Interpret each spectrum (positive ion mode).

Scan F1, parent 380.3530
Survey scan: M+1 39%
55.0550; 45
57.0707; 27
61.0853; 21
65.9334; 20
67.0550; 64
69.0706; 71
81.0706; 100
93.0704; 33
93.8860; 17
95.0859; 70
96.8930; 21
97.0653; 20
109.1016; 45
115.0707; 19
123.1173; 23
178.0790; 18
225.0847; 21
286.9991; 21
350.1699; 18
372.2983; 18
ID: Ion formula probably C24H46NO2+. RT = 854 s Energy setting: 55.
Assigned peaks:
- m/z 55.0550 C4H7+
- m/z 57.0707 C4H9+
- m/z 67.0550 C5H7+
- m/z 69.0706 C5H9+
- m/z 81.0706 C6H9+
- m/z 93.0704 C7H9+
- m/z 95.0859 C7H11+
- m/z 97.0653 C6H9O+
- m/z 109.1016 C8H13+
- m/z 123.1173 C9H15+

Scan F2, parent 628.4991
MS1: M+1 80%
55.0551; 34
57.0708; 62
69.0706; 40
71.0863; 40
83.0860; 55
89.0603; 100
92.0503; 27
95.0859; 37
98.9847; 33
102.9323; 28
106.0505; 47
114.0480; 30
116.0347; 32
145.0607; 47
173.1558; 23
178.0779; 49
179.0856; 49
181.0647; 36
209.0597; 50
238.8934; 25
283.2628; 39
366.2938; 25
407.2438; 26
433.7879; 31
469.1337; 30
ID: By mass alone: 116.0347 C4H6NO3+, 106.0505 C3H8NO3+, 95.0859 C7H11+, 92.0503 C6H6N+, 89.0603 C4H9O2+, 83.0860 C6H11+, 71.0863 C5H11+, 69.0706 C5H9+. Possible markers: 89.0603 (polyethylene glycol unit). RT = 855 s Energy setting: 55.

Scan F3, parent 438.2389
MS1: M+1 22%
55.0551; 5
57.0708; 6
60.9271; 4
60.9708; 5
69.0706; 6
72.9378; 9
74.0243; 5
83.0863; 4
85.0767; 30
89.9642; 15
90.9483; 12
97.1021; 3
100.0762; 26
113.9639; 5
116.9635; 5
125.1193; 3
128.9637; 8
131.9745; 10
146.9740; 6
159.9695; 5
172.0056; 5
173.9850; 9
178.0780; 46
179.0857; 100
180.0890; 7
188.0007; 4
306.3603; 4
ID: Ion formula probably C25H32N3O4+. RT = 857 s Energy setting: 55.
Assigned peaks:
- m/z 55.0551 C4H7+
- m/z 57.0708 C4H9+
- m/z 69.0706 C5H9+
- m/z 74.0243 C2H4NO2+
- m/z 85.0767 C4H9N2+
- m/z 100.0762 C5H10NO+
- m/z 178.0780 C14H10+•
- m/z 179.0857 C14H11+

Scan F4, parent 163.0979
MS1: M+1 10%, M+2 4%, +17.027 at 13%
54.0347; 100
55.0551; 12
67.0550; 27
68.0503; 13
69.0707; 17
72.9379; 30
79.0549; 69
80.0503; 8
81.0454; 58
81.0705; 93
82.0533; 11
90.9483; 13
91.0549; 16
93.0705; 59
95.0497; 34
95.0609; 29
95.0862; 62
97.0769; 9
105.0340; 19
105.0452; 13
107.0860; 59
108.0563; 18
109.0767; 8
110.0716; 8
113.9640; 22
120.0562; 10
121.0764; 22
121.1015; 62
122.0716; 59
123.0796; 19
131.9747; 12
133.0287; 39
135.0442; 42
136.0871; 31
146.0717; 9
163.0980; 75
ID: The ion is C8H11N4+. A better scan would help confirm this. RT = 858 s Energy setting: 55.
Assigned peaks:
- m/z 54.0347 C3H4N+
- m/z 55.0551 C4H7+
- m/z 67.0550 C5H7+ (C3H4N4 lost)
- m/z 68.0503 C4H6N+ (C4H5N3 lost)
- m/z 69.0707 C5H9+ (C3H2N4 lost)
- m/z 79.0549 C6H7+ (C2H4N4 lost)
- m/z 80.0503 C5H6N+ (C3H5N3 lost)
- m/z 81.0454 C4H5N2+ (C4H6N2 lost)
- m/z 81.0705 C6H9+ (C2H2N4 lost)
- m/z 95.0609 C5H7N2+ (C3H4N2 lost)
- m/z 97.0769 C5H9N2+ (C3H2N2 lost)
- m/z 105.0452 C6H5N2+ (C2H6N2 lost)
- m/z 108.0563 C5H6N3+ (C3H5N lost)
- m/z 109.0767 C6H9N2+ (C2H2N2 lost)
- m/z 110.0716 C5H8N3+ (C3H3N lost)
- m/z 120.0562 C6H6N3+ (C2H5N lost)
- m/z 121.0764 C7H9N2+ (CH2N2 lost)
- m/z 122.0716 C6H8N3+ (C2H3N lost)
- m/z 123.0796 C6H9N3+•
- m/z 136.0871 C7H10N3+ (HCN lost)
- m/z 146.0717 C8H8N3+ (NH3 lost)
- m/z 163.0980 precursor

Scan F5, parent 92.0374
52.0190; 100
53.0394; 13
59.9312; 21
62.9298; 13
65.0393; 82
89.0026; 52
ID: Unassigned. RT = 859 s Energy setting: 55.

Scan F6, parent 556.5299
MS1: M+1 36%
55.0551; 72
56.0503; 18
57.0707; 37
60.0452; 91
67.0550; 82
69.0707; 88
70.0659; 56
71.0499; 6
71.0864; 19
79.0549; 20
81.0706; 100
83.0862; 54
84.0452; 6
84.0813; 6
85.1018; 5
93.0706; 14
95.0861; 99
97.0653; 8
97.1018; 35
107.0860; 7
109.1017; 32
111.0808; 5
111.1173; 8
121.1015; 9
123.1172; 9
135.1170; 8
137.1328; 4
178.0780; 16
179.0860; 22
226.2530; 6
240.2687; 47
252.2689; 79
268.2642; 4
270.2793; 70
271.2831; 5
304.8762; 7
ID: C34H70NO4+; most likely C34H69NO4 as [M+H]+. No structure assigned. RT = 861 s Energy setting: 55.
Assigned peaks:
- m/z 55.0551 C4H7+
- m/z 56.0503 C3H6N+
- m/z 57.0707 C4H9+
- m/z 60.0452 C2H6NO+
- m/z 67.0550 C5H7+
- m/z 69.0707 C5H9+
- m/z 70.0659 C4H8N+
- m/z 71.0499 C4H7O+
- m/z 71.0864 C5H11+
- m/z 79.0549 C6H7+
- m/z 81.0706 C6H9+
- m/z 83.0862 C6H11+
- m/z 84.0452 C4H6NO+
- m/z 84.0813 C5H10N+
- m/z 85.1018 C6H13+
- m/z 93.0706 C7H9+
- m/z 95.0861 C7H11+
- m/z 97.0653 C6H9O+
- m/z 97.1018 C7H13+
- m/z 107.0860 C8H11+
- m/z 109.1017 C8H13+
- m/z 111.0808 C7H11O+
- m/z 111.1173 C8H15+
- m/z 121.1015 C9H13+
- m/z 123.1172 C9H15+
- m/z 135.1170 C10H15+
- m/z 137.1328 C10H17+
- m/z 226.2530 C15H32N+
- m/z 252.2689 C17H34N+
- m/z 268.2642 C17H34NO+

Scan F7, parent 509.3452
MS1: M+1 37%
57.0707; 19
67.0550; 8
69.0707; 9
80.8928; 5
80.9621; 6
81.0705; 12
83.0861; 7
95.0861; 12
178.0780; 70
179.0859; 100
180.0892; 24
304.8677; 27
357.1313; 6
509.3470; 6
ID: By mass alone: 95.0861 C7H11+, 83.0861 C6H11+, 81.0705 C6H9+, 69.0707 C5H9+, 67.0550 C5H7+. Formula candidates: C27H50NaO7+ (61% of fragment height). RT = 861 s Energy setting: 55.

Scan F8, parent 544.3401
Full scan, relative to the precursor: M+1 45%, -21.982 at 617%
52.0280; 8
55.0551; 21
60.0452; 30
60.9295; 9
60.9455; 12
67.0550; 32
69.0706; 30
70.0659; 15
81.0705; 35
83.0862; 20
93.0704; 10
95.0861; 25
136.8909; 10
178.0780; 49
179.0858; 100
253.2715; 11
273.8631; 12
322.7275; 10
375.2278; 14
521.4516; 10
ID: By mass alone: 95.0861 C7H11+, 93.0704 C7H9+, 83.0862 C6H11+, 81.0705 C6H9+, 70.0659 C4H8N+, 69.0706 C5H9+, 67.0550 C5H7+, 60.0452 C2H6NO+. Possible markers: 70.0659 (proline immonium). RT = 862 s Energy setting: 55.

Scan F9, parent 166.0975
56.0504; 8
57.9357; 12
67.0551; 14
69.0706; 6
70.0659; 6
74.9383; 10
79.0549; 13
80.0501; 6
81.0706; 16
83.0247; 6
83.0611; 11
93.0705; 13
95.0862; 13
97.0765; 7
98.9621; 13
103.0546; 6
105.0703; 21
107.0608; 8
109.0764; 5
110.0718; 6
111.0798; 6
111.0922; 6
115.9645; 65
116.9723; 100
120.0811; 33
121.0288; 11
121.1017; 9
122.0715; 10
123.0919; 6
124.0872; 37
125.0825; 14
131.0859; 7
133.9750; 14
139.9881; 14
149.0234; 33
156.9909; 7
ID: Ion formula probably C8H12N3O+. This spectrum alone may not be enough to confirm it. RT = 862 s Energy setting: 55.

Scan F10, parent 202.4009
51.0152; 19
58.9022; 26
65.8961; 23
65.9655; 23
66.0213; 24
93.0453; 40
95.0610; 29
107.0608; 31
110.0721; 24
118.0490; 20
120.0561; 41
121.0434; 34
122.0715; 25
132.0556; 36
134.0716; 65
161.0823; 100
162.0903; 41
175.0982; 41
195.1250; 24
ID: No confident match or formula. RT = 864 s Energy setting: 55.

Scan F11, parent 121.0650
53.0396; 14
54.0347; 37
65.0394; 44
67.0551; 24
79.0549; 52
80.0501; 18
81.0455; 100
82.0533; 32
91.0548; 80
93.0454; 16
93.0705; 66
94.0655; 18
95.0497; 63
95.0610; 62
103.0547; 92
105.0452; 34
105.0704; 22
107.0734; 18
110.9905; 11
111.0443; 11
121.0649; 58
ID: The ion is C8H9O+. May be an in-source fragment. RT = 866 s Energy setting: 55.
Assigned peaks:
- m/z 53.0396 C4H5+ (C4H4O lost)
- m/z 65.0394 C5H5+ (C3H4O lost)
- m/z 67.0551 C5H7+ (C3H2O lost)
- m/z 79.0549 C6H7+ (C2H2O lost)
- m/z 91.0548 C7H7+ (CH2O lost)
- m/z 93.0705 C7H9+ (CO lost)
- m/z 95.0497 C6H7O+ (C2H2 lost)
- m/z 103.0547 C8H7+ (H2O lost)
- m/z 121.0649 precursor

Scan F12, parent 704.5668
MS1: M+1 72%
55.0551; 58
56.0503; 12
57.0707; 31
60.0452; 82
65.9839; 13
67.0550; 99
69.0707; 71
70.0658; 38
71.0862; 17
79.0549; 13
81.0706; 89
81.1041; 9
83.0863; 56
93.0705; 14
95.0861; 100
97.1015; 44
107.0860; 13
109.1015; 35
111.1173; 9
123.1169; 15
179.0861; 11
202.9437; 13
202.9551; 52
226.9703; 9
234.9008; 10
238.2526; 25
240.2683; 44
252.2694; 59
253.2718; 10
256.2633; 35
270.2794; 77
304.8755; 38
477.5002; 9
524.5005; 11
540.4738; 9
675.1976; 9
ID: Formula candidates: C39H78NO9+ (60% of fragment height). If C39H78NO9+: assigned ions: 252.2694 C17H34N+, 179.0861 C14H11+, 123.1169 C9H15+, 111.1173 C8H15+, 109.1015 C8H13+, 107.0860 C8H11+, 97.1015 C7H13+, 95.0861 C7H11+, 93.0705 C7H9+, 83.0863 C6H11+, 81.0706 C6H9+, 79.0549 C6H7+, 71.0862 C5H11+, 70.0658 C4H8N+, 69.0707 C5H9+, 67.0550 C5H7+, 60.0452 C2H6NO+, 57.0707 C4H9+, 56.0503 C3H6N+, 55.0551 C4H7+. RT = 867 s Energy setting: 55.

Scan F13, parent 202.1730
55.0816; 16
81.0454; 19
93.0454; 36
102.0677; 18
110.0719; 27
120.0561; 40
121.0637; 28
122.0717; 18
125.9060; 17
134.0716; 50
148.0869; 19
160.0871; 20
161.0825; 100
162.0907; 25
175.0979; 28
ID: No confident match or formula. RT = 867 s Energy setting: 55.

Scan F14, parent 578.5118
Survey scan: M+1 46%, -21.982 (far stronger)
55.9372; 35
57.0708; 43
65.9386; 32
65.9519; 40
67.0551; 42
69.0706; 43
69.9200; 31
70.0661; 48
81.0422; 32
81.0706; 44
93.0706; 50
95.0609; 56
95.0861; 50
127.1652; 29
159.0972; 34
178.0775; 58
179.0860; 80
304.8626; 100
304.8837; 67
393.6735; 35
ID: The ion is C34H69NNaO4+. This ion alone may not settle the call. RT = 871 s Energy setting: 55.

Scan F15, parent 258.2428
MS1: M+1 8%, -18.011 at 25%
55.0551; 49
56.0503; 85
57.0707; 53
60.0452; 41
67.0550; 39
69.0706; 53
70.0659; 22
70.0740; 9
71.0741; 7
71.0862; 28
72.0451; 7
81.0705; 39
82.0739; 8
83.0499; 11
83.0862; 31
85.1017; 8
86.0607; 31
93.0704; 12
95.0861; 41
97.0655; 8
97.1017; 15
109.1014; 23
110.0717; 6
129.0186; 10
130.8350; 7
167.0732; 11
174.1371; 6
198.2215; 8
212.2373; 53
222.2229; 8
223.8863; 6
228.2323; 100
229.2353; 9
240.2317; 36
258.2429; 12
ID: The ion is C15H32NO2+. RT = 873 s Energy setting: 55.
Assigned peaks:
- m/z 55.0551 C4H7+
- m/z 56.0503 C3H6N+
- m/z 57.0707 C4H9+
- m/z 60.0452 C2H6NO+
- m/z 67.0550 C5H7+
- m/z 69.0706 C5H9+
- m/z 70.0659 C4H8N+
- m/z 71.0862 C5H11+
- m/z 72.0451 C3H6NO+
- m/z 81.0705 C6H9+
- m/z 83.0499 C5H7O+
- m/z 83.0862 C6H11+
- m/z 85.1017 C6H13+
- m/z 86.0607 C4H8NO+
- m/z 93.0704 C7H9+
- m/z 95.0861 C7H11+
- m/z 97.0655 C6H9O+
- m/z 97.1017 C7H13+
- m/z 109.1014 C8H13+
- m/z 212.2373 C14H30N+ (CH2O2 lost)
- m/z 222.2229 C15H28N+ (2 H2O lost)
- m/z 258.2429 precursor

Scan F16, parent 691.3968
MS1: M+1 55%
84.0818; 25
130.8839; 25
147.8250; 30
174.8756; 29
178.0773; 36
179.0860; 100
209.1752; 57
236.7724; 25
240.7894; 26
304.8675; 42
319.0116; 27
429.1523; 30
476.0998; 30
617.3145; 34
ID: Ion formula probably C41H51N6O4+. RT = 875 s Energy setting: 55.

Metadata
Organism or sample type: Bacteroides fragilis
Mass spectrometer: Thermo Q-Exactive HF
Study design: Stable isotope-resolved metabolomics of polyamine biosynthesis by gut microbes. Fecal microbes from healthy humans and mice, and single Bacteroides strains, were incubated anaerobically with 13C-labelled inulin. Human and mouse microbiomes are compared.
Time: 24 h
Treatment: 13C-labelled inulin tracer
Method: Fmoc-derivatization-LC-HRMS
Strain: ATCC 25285
Material: microbial cells
Study: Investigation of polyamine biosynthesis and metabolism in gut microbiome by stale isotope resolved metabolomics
